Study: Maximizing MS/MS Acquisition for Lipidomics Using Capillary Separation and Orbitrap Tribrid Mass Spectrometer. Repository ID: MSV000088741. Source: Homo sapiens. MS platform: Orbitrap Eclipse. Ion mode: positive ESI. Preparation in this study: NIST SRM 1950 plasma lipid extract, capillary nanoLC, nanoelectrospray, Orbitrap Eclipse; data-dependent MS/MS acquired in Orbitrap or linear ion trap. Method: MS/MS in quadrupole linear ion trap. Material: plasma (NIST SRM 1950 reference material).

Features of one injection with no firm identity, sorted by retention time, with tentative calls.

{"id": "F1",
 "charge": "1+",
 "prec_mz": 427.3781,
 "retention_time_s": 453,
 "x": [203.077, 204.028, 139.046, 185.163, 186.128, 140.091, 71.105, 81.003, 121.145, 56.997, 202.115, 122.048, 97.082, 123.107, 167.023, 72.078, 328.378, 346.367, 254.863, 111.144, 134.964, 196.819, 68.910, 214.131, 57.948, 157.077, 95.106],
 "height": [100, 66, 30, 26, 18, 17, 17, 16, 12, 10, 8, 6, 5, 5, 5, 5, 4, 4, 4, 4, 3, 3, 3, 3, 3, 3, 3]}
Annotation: Ion formula C26H51O4+; adduct and structure open. A better scan would help confirm this. Some main peaks are unassigned, so the spectrum may be mixed.

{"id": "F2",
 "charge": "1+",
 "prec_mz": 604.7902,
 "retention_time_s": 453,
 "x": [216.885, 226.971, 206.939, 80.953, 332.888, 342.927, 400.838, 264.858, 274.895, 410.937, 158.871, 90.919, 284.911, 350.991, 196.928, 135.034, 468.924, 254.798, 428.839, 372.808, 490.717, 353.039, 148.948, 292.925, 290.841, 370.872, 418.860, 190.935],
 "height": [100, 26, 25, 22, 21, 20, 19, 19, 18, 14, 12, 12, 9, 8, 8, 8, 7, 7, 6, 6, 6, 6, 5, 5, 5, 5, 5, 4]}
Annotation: Likely inorganic or metal-containing ion.

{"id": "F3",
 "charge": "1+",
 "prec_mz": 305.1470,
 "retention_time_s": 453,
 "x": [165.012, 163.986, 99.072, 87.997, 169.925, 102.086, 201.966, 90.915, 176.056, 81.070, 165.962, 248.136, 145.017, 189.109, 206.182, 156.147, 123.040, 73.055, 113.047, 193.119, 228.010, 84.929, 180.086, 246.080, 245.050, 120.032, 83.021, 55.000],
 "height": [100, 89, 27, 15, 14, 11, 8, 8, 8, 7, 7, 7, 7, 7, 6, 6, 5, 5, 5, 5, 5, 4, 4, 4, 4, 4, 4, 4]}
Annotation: Ion formula C14H22N2NaO4+; adduct and structure open. A better scan would help confirm this. Some main peaks are unassigned, so the spectrum may be mixed.

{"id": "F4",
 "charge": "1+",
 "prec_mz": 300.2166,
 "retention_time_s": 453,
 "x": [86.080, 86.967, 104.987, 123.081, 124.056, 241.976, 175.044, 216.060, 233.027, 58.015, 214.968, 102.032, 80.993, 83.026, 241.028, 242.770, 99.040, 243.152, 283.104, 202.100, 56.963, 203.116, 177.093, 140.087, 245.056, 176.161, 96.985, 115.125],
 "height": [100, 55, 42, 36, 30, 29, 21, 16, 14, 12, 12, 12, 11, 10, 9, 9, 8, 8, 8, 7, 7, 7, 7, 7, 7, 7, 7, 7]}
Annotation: Ion formula C16H30NO4+; adduct and structure open. A better scan would help confirm this. Some main peaks are unassigned, so the spectrum may be mixed.

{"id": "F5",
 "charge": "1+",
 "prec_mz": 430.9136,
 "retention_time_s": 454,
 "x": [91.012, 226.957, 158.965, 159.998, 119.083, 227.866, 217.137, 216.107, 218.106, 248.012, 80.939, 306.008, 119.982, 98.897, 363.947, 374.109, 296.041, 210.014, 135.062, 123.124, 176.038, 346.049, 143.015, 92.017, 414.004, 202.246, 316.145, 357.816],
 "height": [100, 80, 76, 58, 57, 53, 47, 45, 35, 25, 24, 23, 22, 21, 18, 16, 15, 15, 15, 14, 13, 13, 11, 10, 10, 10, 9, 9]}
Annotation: Likely salt cluster ion: C6H6O12Na7+. A better scan would help confirm this.

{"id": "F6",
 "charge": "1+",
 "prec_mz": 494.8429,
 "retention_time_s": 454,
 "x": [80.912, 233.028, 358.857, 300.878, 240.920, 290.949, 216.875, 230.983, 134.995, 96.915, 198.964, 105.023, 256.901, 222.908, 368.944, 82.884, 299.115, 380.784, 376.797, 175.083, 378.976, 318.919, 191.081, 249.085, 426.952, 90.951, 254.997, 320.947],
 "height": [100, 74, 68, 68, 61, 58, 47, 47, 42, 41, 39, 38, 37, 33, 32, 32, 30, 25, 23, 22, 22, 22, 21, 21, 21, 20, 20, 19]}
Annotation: Likely inorganic or metal-containing ion.

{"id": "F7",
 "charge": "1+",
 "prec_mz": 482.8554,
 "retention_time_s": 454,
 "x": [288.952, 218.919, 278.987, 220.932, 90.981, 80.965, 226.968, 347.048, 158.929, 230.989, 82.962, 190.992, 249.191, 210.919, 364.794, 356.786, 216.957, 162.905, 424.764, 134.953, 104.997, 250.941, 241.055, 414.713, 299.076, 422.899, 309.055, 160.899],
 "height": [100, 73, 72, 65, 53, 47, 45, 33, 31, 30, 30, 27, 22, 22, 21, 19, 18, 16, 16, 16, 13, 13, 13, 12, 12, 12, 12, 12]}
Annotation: Likely inorganic or metal-containing ion.

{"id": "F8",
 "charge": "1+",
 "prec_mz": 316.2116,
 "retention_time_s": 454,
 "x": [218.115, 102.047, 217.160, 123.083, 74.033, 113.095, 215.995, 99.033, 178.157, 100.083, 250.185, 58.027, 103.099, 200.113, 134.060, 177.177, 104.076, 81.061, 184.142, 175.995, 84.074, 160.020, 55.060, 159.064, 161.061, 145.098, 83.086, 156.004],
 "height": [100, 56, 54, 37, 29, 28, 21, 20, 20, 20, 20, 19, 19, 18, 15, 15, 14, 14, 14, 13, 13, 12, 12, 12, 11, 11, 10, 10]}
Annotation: Ion formula probably C16H30NO5+.

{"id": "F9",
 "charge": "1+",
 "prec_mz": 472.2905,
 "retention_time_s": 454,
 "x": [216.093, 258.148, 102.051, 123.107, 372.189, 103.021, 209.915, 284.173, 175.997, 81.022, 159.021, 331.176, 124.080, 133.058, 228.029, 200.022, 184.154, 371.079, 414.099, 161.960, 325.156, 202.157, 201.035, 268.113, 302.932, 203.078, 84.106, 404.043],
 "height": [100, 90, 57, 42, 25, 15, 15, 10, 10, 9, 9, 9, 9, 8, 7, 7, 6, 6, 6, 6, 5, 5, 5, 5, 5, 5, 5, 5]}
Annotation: Ion formula probably C24H42NO8+.

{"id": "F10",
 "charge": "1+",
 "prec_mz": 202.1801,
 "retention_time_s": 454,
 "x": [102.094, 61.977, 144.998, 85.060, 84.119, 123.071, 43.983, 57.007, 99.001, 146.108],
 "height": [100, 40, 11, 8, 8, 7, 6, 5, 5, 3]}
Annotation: Ion formula C11H24NO2+; adduct and structure open. Some main peaks are unassigned, so the spectrum may be mixed.

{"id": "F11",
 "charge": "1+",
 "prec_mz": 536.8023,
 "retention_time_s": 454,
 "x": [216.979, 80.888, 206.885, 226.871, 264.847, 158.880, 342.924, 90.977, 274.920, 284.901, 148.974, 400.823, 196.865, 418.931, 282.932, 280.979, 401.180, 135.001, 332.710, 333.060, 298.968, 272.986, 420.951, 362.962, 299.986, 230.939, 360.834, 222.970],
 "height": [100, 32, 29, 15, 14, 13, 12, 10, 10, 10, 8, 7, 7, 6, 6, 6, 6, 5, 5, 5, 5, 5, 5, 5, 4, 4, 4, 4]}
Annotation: Likely inorganic or metal-containing ion.

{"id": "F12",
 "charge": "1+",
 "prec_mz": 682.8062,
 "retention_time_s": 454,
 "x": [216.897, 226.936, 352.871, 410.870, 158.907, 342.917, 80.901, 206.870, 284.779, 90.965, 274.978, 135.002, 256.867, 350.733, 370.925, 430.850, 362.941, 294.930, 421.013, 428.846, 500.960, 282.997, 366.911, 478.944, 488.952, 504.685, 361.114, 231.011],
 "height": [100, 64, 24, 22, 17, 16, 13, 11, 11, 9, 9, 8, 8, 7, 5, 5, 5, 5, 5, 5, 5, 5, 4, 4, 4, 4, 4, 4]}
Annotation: Likely inorganic or metal-containing ion.

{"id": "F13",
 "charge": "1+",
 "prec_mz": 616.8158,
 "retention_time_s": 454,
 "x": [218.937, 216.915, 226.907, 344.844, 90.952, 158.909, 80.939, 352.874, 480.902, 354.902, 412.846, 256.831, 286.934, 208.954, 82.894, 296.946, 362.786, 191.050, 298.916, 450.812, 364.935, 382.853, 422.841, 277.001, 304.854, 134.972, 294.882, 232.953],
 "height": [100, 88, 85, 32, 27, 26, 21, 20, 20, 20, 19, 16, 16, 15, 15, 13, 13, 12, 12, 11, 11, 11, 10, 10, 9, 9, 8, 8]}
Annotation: Likely inorganic or metal-containing ion.

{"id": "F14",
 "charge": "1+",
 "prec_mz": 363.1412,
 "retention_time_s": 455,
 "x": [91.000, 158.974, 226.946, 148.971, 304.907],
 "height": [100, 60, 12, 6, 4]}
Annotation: Ion formula probably C17H24NaO7+. Another ion of the same compound would help confirm this.

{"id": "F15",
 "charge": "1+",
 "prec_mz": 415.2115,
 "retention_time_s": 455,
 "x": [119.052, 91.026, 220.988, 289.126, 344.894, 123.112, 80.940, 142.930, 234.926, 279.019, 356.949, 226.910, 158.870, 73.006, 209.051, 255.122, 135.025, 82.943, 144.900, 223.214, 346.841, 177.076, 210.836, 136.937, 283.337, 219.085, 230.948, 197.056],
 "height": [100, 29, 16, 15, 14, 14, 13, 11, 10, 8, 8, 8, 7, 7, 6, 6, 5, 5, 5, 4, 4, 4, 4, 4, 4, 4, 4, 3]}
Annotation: Ion formula probably C24H31O6+. Another ion of the same compound would help confirm this. Some main peaks are unassigned, so the spectrum may be mixed.

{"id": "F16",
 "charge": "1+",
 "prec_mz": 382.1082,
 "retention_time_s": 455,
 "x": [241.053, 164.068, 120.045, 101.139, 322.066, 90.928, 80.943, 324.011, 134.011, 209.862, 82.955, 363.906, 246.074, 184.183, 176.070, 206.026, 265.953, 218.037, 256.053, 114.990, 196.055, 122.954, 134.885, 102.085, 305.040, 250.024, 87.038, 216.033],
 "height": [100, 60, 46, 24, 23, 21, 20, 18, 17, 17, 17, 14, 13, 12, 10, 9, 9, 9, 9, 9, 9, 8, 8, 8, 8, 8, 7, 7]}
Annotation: Formula candidates: C19H19F3NO2S+ 0.12. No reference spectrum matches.

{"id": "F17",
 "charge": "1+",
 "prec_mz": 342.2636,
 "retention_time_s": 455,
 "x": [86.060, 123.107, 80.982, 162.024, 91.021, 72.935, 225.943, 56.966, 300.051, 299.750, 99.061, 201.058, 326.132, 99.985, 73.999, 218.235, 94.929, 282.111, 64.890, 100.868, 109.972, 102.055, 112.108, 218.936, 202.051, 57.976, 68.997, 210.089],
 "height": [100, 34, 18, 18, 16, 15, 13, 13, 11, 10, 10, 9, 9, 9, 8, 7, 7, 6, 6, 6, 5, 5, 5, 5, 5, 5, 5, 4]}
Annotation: Ion formula probably C19H36NO4+.

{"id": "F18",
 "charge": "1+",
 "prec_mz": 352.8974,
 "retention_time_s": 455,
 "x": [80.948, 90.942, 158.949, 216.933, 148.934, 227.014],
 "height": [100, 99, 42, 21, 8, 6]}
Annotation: Likely inorganic or metal-containing ion.

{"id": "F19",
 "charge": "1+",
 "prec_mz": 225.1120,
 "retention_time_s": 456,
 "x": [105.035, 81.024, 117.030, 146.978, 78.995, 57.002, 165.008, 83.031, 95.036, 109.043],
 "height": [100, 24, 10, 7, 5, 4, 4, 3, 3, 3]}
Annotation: Ion formula C12H17O4+; adduct and structure open. A better scan would help confirm this. Some main peaks are unassigned, so the spectrum may be mixed.
